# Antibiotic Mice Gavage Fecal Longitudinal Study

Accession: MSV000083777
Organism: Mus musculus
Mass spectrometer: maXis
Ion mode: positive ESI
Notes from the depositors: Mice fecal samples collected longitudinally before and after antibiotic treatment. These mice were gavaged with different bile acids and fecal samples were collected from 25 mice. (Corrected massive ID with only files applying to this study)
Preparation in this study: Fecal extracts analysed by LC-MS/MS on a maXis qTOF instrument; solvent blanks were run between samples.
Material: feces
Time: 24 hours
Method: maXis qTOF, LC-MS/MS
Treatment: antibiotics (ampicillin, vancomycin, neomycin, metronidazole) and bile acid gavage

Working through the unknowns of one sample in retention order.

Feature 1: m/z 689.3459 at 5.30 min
very strong, >50%: m/z 462.264
strong, 15-50%: m/z 146.060 [C9H8NO+]; 151.075 [C9H11O2+]; 192.063; 319.238; 337.251; 338.253; 463.266
medium, 4-15%: m/z 126.021; 174.057 [C7H12NO2S+]; 199.145; 208.066; 209.130 [C8H21N2O2S+]; 213.162 [C16H21+]; 227.143 [C16H19O+]; 227.175 [C12H23N2O2+]; 320.237; 379.292 [C22H39N2O3+]; 462.200; 464.255; 510.286 [C27H44NO6S+]; 511.288
Interpretation: Best ion formula, uncertain: C36H53N2O9S+.
Possible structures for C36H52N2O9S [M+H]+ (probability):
CC(CCC(=O)NCCS(=O)(=O)O)C1CCC2C3C(O)CC4CC(OC(=O)CC5C(=O)Nc6ccccc65)CCC4(C)C3CC(O)C12C (in silico) (0.16)
something else (0.84)

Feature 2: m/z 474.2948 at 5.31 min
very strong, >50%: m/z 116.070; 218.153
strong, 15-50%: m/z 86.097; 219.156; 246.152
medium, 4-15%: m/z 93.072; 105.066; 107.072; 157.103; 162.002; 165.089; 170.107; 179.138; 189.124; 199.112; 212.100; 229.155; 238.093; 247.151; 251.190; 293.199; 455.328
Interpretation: Low-mass fragments fit 116.070 C5H10NO2+, 86.097 C5H12N+. Commonly read as 86.097 (leucine or isoleucine immonium), though other structures fit.

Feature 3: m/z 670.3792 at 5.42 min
very strong, >50%: m/z 494.347 [C28H48NO6+]
strong, 15-50%: m/z 333.241 [C21H33O3+]; 435.274 [C25H39O6+]; 495.348; 670.375 [C34H56NO12+ precursor]
medium, 4-15%: m/z 85.028 [C4H5O2+]; 123.044; 144.098; 305.249; 334.254; 496.354
weak, <4%: m/z 130.071; 351.253; 365.188; 436.269
Interpretation: C34H56NO12+; most likely C34H55NO12 as [M+H]+. No structure assigned.
Possible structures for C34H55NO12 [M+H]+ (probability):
C[N+](C)(C)CC(CC(=O)[O-])OC(=O)CCCCCCCCCCCCCCc1cc(O)cc(OC2OC(C(=O)O)C(O)C(O)C2O)c1 (in silico) (0.22)
something else (0.78)

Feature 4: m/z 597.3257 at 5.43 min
very strong, >50%: m/z 238.085 [C15H12NO2+]
strong, 15-50%: m/z 210.090 [C14H12NO+]; 239.091; 256.096 [C15H14NO3+]; 323.173 [C20H23N2O2+]
medium, 4-15%: m/z 86.096 [C5H12N+]; 116.072; 211.099; 228.103; 229.152 [C11H21N2O3+]; 232.167; 295.178 [C19H23N2O+]; 324.175; 345.252 [C21H33N2O2+]; 351.164 [C16H23N4O5+]
weak, <4%: m/z 173.130; 352.177; 369.176; 401.337
Interpretation: Best ion formula, uncertain: C32H45N4O7+. Another ion of the same compound would help confirm this.

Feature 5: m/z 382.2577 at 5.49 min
very strong, >50%: m/z 232.118 [C10H18NO5+]
strong, 15-50%: m/z 85.028 [C4H5O2+]; 144.102; 173.045; 233.121
medium, 4-15%: m/z 93.068 [C7H9+]; 95.084; 105.055 [C4H9O3+]; 105.074; 106.071; 107.087; 117.070 [C9H9+]; 119.083; 129.078; 132.087; 145.060; 145.101 [C11H13+]; 161.129; 180.103; 185.125; 233.093; 303.207
Interpretation: Best ion formula, uncertain: C21H36NO5+.

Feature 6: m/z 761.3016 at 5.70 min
very strong, >50%: m/z 299.137 [C17H19N2O3+]; 475.169 [C23H27N2O9+]
strong, 15-50%: m/z 300.140; 476.177
medium, 4-15%: m/z 287.136 [C16H19N2O3+]; 301.144; 477.178
weak, <4%: m/z 410.261; 457.171; 583.252
Interpretation: [M+H]+ of C39H44N4O12; a weak lead is Bilirubin glucuronide, C=CC1=C(C)C(=Cc2[nH]c(Cc3[nH]c(C=C4NC(=O)C(C)=C4C=C)c(C)c3CCC(=O)O)c(CCC(=O)OC3OC(C(=O)O)C(O)C(O)C3O)c2C)NC1=O or something close to it. Class: Tetrapyrroles and derivatives.
Possible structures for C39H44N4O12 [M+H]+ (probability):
Bilirubin glucuronide, C=CC1=C(C)C(=Cc2[nH]c(Cc3[nH]c(C=C4NC(=O)C(C)=C4C=C)c(C)c3CCC(=O)O)c(CCC(=O)OC3OC(C(=O)O)C(O)C(O)C3O)c2C)NC1=O (0.23)
mono(glucosyluronic acid)bilirubin, C=CC1=C(C)C(=Cc2[nH]c(Cc3[nH]c(C=C4NC(=O)C(C)=C4C=C)c(C)c3CCC(=O)OC3OC(C(=O)O)C(O)C(O)C3O)c(CCC(=O)O)c2C)NC1=O (0.21)
C=CC1=C(C)C(=Cc2[nH]c(Cc3[nH]c(C=C4NC(=O)C(C)=C4C=C)c(C)c3CCC(=O)O)c(CCC(=O)OC3C(O)C(O)OC(C(=O)O)C3O)c2C)NC1=O (0.03)
C=CC1=C(C)C(=Cc2[nH]c(Cc3[nH]c(C=C4NC(=O)C(C)=C4C=C)c(C)c3CCC(=O)O)c(CCC(=O)OC3C(O)OC(C(=O)O)C(O)C3O)c2C)NC1=O (0.03)
something else (0.50)

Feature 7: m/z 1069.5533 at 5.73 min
very strong, >50%: m/z 423.360 [C30H47O+]
strong, 15-50%: m/z 145.049 [C6H9O4+]; 405.352; 424.366
medium, 4-15%: m/z 123.120; 127.042; 135.118; 141.021; 147.065 [C6H11O4+]; 159.036; 163.057; 189.159; 203.179 [C15H23+]; 207.175; 217.189; 321.084; 339.094; 441.370 [C30H49O2+]; 442.377; 567.406; 581.388; 599.387 [C36H55O7+]
Interpretation: Best ion formula, uncertain: C54H85O21+. This spectrum alone may not be enough to confirm it.
Possible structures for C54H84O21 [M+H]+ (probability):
Soyasaponin bg, CC1=C(O)C(=O)CC(OC2CC(C)(C)CC3C4=CCC5C6(C)CCC(OC7OC(C(=O)O)C(O)C(O)C7OC7OC(CO)C(O)C(O)C7OC7OC(C)C(O)C(O)C7O)C(C)(CO)C6CCC5(C)C4(C)CCC23C)O1 (0.33)
something else (0.67)

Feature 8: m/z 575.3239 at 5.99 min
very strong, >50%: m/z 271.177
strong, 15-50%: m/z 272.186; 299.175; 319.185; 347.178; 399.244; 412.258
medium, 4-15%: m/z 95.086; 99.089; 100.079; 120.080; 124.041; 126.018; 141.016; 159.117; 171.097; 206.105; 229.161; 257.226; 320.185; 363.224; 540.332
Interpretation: Low-mass fragments fit 126.018 C5H4NO3+, 120.080 C8H10N+, 95.086 C7H11+.

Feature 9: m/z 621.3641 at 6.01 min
very strong, >50%: m/z 151.075 [C9H11O2+]
strong, 15-50%: m/z 175.074 [C11H11O2+]; 191.105 [C12H15O2+]; 540.005
medium, 4-15%: m/z 135.117 [C10H15+]; 152.077; 165.090 [C10H13O2+]; 177.090 [C11H13O2+]; 192.108; 203.107 [C13H15O2+]; 205.123; 217.086 [C13H13O3+]; 219.135; 291.086 [C15H15O6+]; 327.107 [C15H19O8+]; 393.965; 409.301; 413.972; 415.972; 427.318 [C28H43O3+]; 477.983; 558.013
Interpretation: C34H53O10+; most likely C34H52O10 as [M+H]+. No structure assigned. Class: Prenol lipids.

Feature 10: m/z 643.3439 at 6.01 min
very strong, >50%: m/z 467.314
strong, 15-50%: m/z 151.074 [C9H11O2+]; 468.320
medium, 4-15%: m/z 152.079; 153.084; 175.076; 199.024 [C8H7O6+]; 217.032 [C8H9O7+]; 317.243 [C19H34NaO2+]; 469.325; 643.346 [C34H52NaO10+ precursor]
weak, <4%: m/z 181.007; 206.125
Interpretation: C34H52NaO10+; most likely C34H52O10 as [M+Na]+. No structure assigned.

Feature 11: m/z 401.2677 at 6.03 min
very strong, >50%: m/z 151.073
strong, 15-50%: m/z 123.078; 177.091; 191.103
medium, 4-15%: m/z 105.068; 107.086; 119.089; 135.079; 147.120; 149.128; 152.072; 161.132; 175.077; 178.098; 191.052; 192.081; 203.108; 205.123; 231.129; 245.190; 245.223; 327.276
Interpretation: C25H37O4+; most likely C25H36O4 as [M+H]+. No structure assigned. Much of the strong signal is not assigned to this ion.

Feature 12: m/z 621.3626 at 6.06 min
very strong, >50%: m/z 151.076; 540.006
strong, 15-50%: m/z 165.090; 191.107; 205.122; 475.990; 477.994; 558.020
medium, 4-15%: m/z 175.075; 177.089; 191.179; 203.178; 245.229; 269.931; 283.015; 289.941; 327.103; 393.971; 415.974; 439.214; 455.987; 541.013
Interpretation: Ion formula C34H53O10+; adduct and structure open. This scan alone may not settle the call. Much of the strong signal is not assigned to this ion.

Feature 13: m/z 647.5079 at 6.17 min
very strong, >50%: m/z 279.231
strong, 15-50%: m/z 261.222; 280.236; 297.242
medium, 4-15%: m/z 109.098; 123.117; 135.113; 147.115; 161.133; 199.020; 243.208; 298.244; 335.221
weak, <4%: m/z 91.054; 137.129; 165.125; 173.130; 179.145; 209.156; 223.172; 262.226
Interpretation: Low-mass fragments fit 147.115 C11H15+, 123.117 C9H15+.

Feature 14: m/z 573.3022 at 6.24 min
very strong, >50%: m/z 313.273 [C19H37O3+]
strong, 15-50%: m/z 155.009 [C3H8O5P+]; 314.276
medium, 4-15%: m/z 98.984 [H4O4P+]; 239.237 [C16H31O+]; 315.280
weak, <4%: m/z 261.041
Interpretation: Probably LPI 16:0, C25H49O12P, as [M+H]+.

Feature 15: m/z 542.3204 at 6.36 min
very strong, >50%: m/z 146.982 [C2H5NaO4P+]
strong, 15-50%: m/z 337.267; 338.277; 483.248 [C23H41NaO7P+]
medium, 4-15%: m/z 95.083; 104.105; 109.095; 111.118; 119.085 [C9H11+]; 123.120; 124.014; 124.123; 137.134; 146.099; 184.079; 198.086; 198.121; 213.165; 219.103; 293.238; 368.362; 449.192
Interpretation: Probably LPC 18:2, C26H50NO7P, as [M+Na]+.
